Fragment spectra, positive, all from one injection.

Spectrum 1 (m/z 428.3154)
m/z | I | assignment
100.075 | 5 | C5H10NO+
121.100 | 2 | C9H13+
126.091 | 2 | C7H12NO+
128.070 | 23 | C6H10NO2+
140.106 | 4 | C8H14NO+
156.101 | 2 | C8H14NO2+
161.131 | 7 | C12H17+
168.099 | 2 | 
180.100 | 5 | C10H14NO2+
255.210 | 2 | C19H27+
271.204 | 5 | C19H27O+
273.223 | 3 | 
410.303 | 2 | C27H40NO2+ (loss of H2O)
428.316 | 100 | C27H42NO3+ (precursor)
Ion formula probably C27H42NO3+. This ion alone may not settle the call. Observed at 4.3 min.

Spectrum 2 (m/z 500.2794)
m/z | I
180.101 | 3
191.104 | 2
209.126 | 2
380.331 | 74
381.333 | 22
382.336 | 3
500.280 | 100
Ion formula probably C27H43NNaO4S+. Observed at 4.4 min.

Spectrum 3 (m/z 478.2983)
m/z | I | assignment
180.103 | 2 | 
380.331 | 100 | C27H42N+ (loss of H2O4S)
381.335 | 35 | 
382.337 | 4 | 
398.342 | 34 | C27H44NO+ (loss of SO3)
399.346 | 13 | 
478.298 | 27 | C27H44NO4S+ (precursor)
Ion formula probably C27H44NO4S+. Class: Steroids and steroid derivatives. Observed at 4.4 min.

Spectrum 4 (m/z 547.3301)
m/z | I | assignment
126.091 | 6 | C7H12NO+
166.086 | 4 | 
299.175 | 90 | 
300.180 | 50 | 
301.190 | 84 | 
302.194 | 13 | 
422.241 | 5 | C25H32N3O3+
423.251 | 10 | C27H35O4+
424.259 | 100 | 
425.262 | 27 | 
426.275 | 69 | 
427.278 | 21 | 
545.339 | 4 | 
547.331 | 22 | C32H43N4O4+ (precursor)
C32H43N4O4+; most likely C32H42N4O4 as [M+H]+. No structure assigned. Class: Tetrapyrroles and derivatives. Observed at 4.5 min.

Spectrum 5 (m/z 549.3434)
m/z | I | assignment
299.175 | 48 | 
300.182 | 100 | 
301.186 | 20 | 
302.188 | 2 | 
424.259 | 10 | 
425.266 | 18 | C27H37O4+
426.270 | 5 | 
549.343 | 27 | C32H45N4O4+ (precursor)
C32H45N4O4+; most likely C32H44N4O4 as [M+H]+. No structure assigned. Class: Tetrapyrroles and derivatives. A better scan would help confirm this. Observed at 4.6 min.

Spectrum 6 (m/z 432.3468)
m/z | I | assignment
112.075 | 17 | C6H10NO+
140.105 | 4 | C8H14NO+
146.025 | 3 | 
161.132 | 5 | C12H17+
162.128 | 11 | C11H16N+
180.100 | 4 | C10H14NO2+
255.210 | 4 | 
273.221 | 8 | C19H29O+
396.325 | 6 | C27H42NO+ (loss of 2 H2O)
414.336 | 100 | C27H44NO2+ (loss of H2O)
415.340 | 35 | 
416.343 | 4 | 
430.331 | 4 | 
432.347 | 39 | C27H46NO3+ (precursor)
[M+H]+ of C27H45NO3; a weak lead is CC1CNC2C(C)C3C(CC4C5CCC6CC(O)CCC6(C)C5CCC43C)OC2(O)C1 or something close to it. Class: Steroids and steroid derivatives. Observed at 4.6 min.
Possible structures for C27H45NO3 [M+H]+ (probability): CC1CNC2C(C)C3C(CC4C5CCC6CC(O)CCC6(C)C5CCC43C)OC2(O)C1, p=0.35; CC1CNC2(CC1O)OC1CC3C4CCC5CC(O)CCC5(C)C4CCC3(C)C1C2C, p=0.06; Peimine, CC1CCC2N(C1)CC1C3CC4C(CC(O)C5CC(O)CCC54C)C3CCC1C2(C)O, p=0.03; something else, p=0.56

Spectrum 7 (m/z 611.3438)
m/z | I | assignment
150.090 | 35 | C9H12NO+
168.101 | 100 | C9H14NO2+
169.103 | 8 | 
180.101 | 83 | C10H14NO2+
181.105 | 10 | 
275.175 | 45 | C16H23N2O2+
276.177 | 8 | 
287.139 | 31 | 
288.144 | 6 | 
293.185 | 70 | C16H25N2O3+
294.189 | 10 | 
301.154 | 33 | C17H21N2O3+
302.157 | 8 | 
305.148 | 36 | C16H21N2O4+
Ion formula probably C33H47N4O7+. Class: Tetrapyrroles and derivatives. Observed at 4.8 min.

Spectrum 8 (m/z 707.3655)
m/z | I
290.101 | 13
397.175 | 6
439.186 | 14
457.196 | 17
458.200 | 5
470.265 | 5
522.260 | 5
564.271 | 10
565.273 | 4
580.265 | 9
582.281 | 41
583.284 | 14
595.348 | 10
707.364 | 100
Ranked ion formulas (unconfirmed): C43H51N2O7+, score 0.12. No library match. Observed at 4.9 min.

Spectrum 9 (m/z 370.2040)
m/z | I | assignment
86.002 | 8 | 
105.069 | 15 | C8H9+
119.085 | 24 | C9H11+
121.100 | 12 | C9H13+
132.011 | 100 | C4H6NO2S+
133.014 | 15 | 
133.100 | 12 | C10H13+
146.026 | 9 | C5H8NO2S+
160.044 | 9 | 
264.177 | 22 | C16H26NS+
310.184 | 46 | C17H28NO2S+ (loss of C2H4O2)
324.198 | 37 | C18H30NO2S+ (loss of CH2O2)
355.259 | 9 | 
370.202 | 14 | C19H32NO4S+ (precursor)
C19H32NO4S+; most likely C19H31NO4S as [M+H]+. No structure assigned. Class: Carboxylic acids and derivatives. Observed at 5.1 min.

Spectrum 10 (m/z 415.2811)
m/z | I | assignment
95.086 | 15 | C7H11+
109.100 | 17 | C8H13+
135.115 | 18 | C10H15+
147.117 | 20 | C11H15+
149.130 | 21 | 
161.130 | 25 | 
201.164 | 14 | C15H21+
211.143 | 16 | 
215.179 | 24 | C16H23+
255.209 | 15 | C19H27+
357.280 | 70 | 
381.316 | 25 | 
413.259 | 14 | 
415.283 | 100 | C24H40NaO4+ (precursor)
Ion formula probably C24H40NaO4+. Class: Steroids and steroid derivatives. Observed at 5.5 min.

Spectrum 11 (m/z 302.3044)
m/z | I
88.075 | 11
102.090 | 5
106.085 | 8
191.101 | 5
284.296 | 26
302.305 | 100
The ion is C18H40NO2+. Observed at 5.8 min.

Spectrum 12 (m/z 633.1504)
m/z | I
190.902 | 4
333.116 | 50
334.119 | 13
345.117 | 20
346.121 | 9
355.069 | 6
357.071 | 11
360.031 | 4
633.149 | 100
Reads as siloxane background ion. A better scan would help confirm this. Observed at 8.8 min.

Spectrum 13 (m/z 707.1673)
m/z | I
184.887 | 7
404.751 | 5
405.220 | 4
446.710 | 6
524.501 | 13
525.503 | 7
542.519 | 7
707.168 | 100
Reads as siloxane background ion. A better scan would help confirm this. Observed at 9.3 min.

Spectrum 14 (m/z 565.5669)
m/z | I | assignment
184.888 | 3 | 
281.295 | 14 | C18H37N2+
282.279 | 100 | C18H36NO+
283.281 | 14 | 
284.815 | 5 | 
299.305 | 29 | C18H39N2O+
300.311 | 5 | 
309.326 | 17 | C20H41N2+
310.310 | 89 | C20H40NO+
311.314 | 21 | 
327.335 | 22 | C20H43N2O+
328.340 | 9 | 
346.788 | 3 | 
565.566 | 6 | C36H73N2O2+ (precursor)
[M+H]+ of C36H72N2O2; probably N-[2-(hexadecanoylamino)ethyl]octadecanamide, CCCCCCCCCCCCCCCCCC(=O)NCCNC(=O)CCCCCCCCCCCCCCC or a near isomer. Class: Fatty Acyls. Observed at 9.4 min.
Possible structures for C36H72N2O2 [M+H]+ (probability): N-[2-(hexadecanoylamino)ethyl]octadecanamide, CCCCCCCCCCCCCCCCCC(=O)NCCNC(=O)CCCCCCCCCCCCCCC, p=0.73; something else, p=0.27

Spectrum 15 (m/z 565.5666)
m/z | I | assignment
184.888 | 3 | 
281.295 | 18 | C18H37N2+
282.278 | 100 | C18H36NO+
283.281 | 21 | 
299.305 | 22 | C18H39N2O+
300.307 | 4 | 
309.325 | 16 | C20H41N2+
310.310 | 89 | C20H40NO+
311.313 | 21 | 
327.337 | 16 | C20H43N2O+
328.339 | 5 | 
565.567 | 7 | C36H73N2O2+ (precursor)
[M+H]+ of C36H72N2O2; probably N-[2-(hexadecanoylamino)ethyl]octadecanamide, CCCCCCCCCCCCCCCCCC(=O)NCCNC(=O)CCCCCCCCCCCCCCC or a near isomer. Class: Fatty Acyls. Observed at 9.5 min.
Possible structures for C36H72N2O2 [M+H]+ (probability): N-[2-(hexadecanoylamino)ethyl]octadecanamide, CCCCCCCCCCCCCCCCCC(=O)NCCNC(=O)CCCCCCCCCCCCCCC, p=0.73; something else, p=0.27

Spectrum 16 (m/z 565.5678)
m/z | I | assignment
281.294 | 19 | C18H37N2+
282.279 | 100 | C18H36NO+
283.282 | 21 | 
299.306 | 23 | C18H39N2O+
300.307 | 5 | 
309.326 | 16 | C20H41N2+
310.310 | 97 | C20H40NO+
311.314 | 22 | 
327.336 | 20 | C20H43N2O+
328.342 | 6 | 
565.565 | 7 | C36H73N2O2+ (precursor)
[M+H]+ of C36H72N2O2; probably N-[2-(hexadecanoylamino)ethyl]octadecanamide, CCCCCCCCCCCCCCCCCC(=O)NCCNC(=O)CCCCCCCCCCCCCCC or a near isomer. Class: Fatty Acyls. Observed at 9.5 min.
Possible structures for C36H72N2O2 [M+H]+ (probability): N-[2-(hexadecanoylamino)ethyl]octadecanamide, CCCCCCCCCCCCCCCCCC(=O)NCCNC(=O)CCCCCCCCCCCCCCC, p=0.73; something else, p=0.27

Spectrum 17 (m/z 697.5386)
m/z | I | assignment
132.987 | 1 | 
216.923 | 1 | 
284.813 | 1 | 
323.255 | 10 | C20H35O3+
324.257 | 4 | 
397.269 | 3 | C26H37O3+
446.720 | 1 | 
678.576 | 1 | 
695.520 | 1 | 
697.537 | 100 | C44H73O6+ (precursor)
Ion formula probably C44H73O6+. A better scan would help confirm this. Observed at 9.6 min.

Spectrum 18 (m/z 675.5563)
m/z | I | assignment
147.115 | 8 | C11H15+
149.134 | 7 | 
215.179 | 9 | C16H23+
247.169 | 8 | C16H23O2+
265.252 | 8 | C18H33O+
275.201 | 7 | C18H27O2+
283.264 | 7 | 
311.273 | 9 | C23H35+
321.258 | 14 | C24H33+
339.269 | 13 | 
357.277 | 100 | C24H37O2+
358.281 | 25 | 
359.292 | 8 | C24H39O2+
536.506 | 15 | 
C42H75O6+; most likely C42H74O6 as [M+H]+. No structure assigned. Class: Steroids and steroid derivatives. Observed at 9.6 min.
Possible structures for C42H74O6 [M+H]+ (probability): CCCCCCC(O)CCCCCCCCCCC(=O)OC1CCC2(C)C(CCC3C2CC(O)C2(C)C(C(C)CCC(=O)O)CCC32)C1 (in silico), p=0.08; CCCCCCC(O)CCCCCCCCCCC(=O)OC1CCC2(C)C(C1)CC(O)C1C2CCC2(C)C(C(C)CCC(=O)O)CCC12 (in silico), p=0.06; something else, p=0.86

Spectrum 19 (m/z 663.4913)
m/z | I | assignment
128.032 | 5 | 
334.235 | 3 | 
421.212 | 3 | 
421.267 | 7 | C21H38N2NaO5+
422.273 | 3 | 
429.330 | 12 | 
576.463 | 14 | C35H62NO5+ (loss of CH6NNaO2)
645.483 | 6 | C36H66N2NaO6+ (loss of H2O)
646.475 | 3 | 
663.492 | 100 | C36H68N2NaO7+ (precursor)
[M+Na]+ of C36H68N2O7; a weak lead is Topostin D (D640), CCCCCCCCCCCCCC(CC(=O)NCC(=O)NC(CO)C(=O)O)OC(=O)CCCCCCCCCCCC(C)C or something close to it. Observed at 9.8 min.
Possible structures for C36H68N2O7 [M+Na]+ (probability): CC(C)CCCCCCCCCCCC(=O)OC(CCCCCCCCCCC(C)C)CC(=O)NCC(=O)NC(CO)C(=O)O, p=0.21; Topostin D (D640), CCCCCCCCCCCCCC(CC(=O)NCC(=O)NC(CO)C(=O)O)OC(=O)CCCCCCCCCCCC(C)C, p=0.06; CCCCCCCCCCCCC(=O)OC(CCCCCCCCC)CCCCCCCC(=O)NCC(=O)NC(CO)C(=O)O, p=0.05; CC(C)CCCCCCCCCCCC(CC(=O)NCC(=O)NC(CO)C(=O)O)OC(=O)CCCCCCCCCCC(C)C (in silico), p=0.04; CCCCCCCCCCCCCC(=O)OC(CCCCCCCC)CCCCCCCC(=O)NCC(=O)NC(CO)C(=O)O, p=0.04; something else, p=0.60

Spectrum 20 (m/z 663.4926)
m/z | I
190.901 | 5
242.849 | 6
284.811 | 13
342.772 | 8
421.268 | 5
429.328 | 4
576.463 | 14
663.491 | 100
The ion is C36H68N2NaO7+. A better scan would help confirm this. Observed at 9.9 min.

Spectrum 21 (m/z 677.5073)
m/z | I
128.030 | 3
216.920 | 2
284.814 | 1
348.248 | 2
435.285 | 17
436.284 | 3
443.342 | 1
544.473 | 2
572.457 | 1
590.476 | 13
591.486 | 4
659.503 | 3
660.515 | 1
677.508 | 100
C37H70N2NaO7+; most likely C37H70N2O7 as [M+Na]+. No structure assigned. Observed at 10.0 min.

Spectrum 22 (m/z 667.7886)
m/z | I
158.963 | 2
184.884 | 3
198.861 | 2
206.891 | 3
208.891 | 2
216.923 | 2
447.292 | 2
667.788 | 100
Reads as inorganic or metal-containing ion. A better scan would help confirm this. Observed at 10.4 min.

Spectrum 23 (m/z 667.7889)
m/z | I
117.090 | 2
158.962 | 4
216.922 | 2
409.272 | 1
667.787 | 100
Reads as inorganic or metal-containing ion. A better scan would help confirm this. Observed at 10.5 min.

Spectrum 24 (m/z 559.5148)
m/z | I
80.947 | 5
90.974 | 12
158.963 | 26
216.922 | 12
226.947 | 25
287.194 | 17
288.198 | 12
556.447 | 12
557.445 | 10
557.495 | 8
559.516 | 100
Reads as inorganic or metal-containing ion. A better scan would help confirm this. Observed at 11.1 min.

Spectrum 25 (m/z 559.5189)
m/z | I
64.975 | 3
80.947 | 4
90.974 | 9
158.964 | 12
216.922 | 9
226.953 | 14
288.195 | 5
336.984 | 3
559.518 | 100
Reads as inorganic or metal-containing ion. Observed at 11.2 min.

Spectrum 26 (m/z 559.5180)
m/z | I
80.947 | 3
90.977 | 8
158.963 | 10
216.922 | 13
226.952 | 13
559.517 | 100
The ion is C34H68N2NaO2+. This ion alone may not settle the call. Observed at 11.2 min.

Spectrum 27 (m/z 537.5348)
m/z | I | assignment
281.294 | 17 | C18H37N2+
282.279 | 100 | C18H36NO+
283.281 | 20 | 
299.306 | 18 | C18H39N2O+
300.307 | 3 | 
537.531 | 3 | C34H69N2O2+ (precursor)
[M+H]+ of C34H68N2O2; a weak lead is N-[2-(hexadecanoylamino)ethyl]hexadecanamide, CCCCCCCCCCCCCCCC(=O)NCCNC(=O)CCCCCCCCCCCCCCC or something close to it. Class: Fatty Acyls. Observed at 11.3 min.
Possible structures for C34H68N2O2 [M+H]+ (probability): N-[2-(hexadecanoylamino)ethyl]hexadecanamide, CCCCCCCCCCCCCCCC(=O)NCCNC(=O)CCCCCCCCCCCCCCC, p=0.68; something else, p=0.32

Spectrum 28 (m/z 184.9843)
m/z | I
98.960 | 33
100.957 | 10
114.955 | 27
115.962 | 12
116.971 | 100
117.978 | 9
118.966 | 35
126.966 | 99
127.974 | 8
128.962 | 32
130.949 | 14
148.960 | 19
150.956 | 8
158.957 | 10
Reads as inorganic or metal-containing ion. Observed at 12.2 min.

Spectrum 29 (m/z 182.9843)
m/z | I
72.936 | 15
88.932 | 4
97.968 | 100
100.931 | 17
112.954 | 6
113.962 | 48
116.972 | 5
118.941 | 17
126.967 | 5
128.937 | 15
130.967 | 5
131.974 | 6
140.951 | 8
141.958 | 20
Reads as inorganic or metal-containing ion. Observed at 12.4 min.

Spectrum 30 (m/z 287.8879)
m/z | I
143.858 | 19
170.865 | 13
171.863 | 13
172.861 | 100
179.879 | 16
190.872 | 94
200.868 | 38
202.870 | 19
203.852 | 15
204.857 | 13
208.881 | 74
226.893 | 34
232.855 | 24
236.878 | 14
Reads as inorganic or metal-containing ion. Observed at 12.4 min.

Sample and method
Organism: Homo sapiens
Mass spectrometer: maXis
Preparation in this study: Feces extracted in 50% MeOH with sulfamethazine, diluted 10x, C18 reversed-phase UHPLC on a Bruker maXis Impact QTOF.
Material: feces
Extract: 50% methanol
Method: C18 RP-UHPLC, Bruker maXis Impact
Clinical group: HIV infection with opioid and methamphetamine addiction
Treatment: no buffer
Data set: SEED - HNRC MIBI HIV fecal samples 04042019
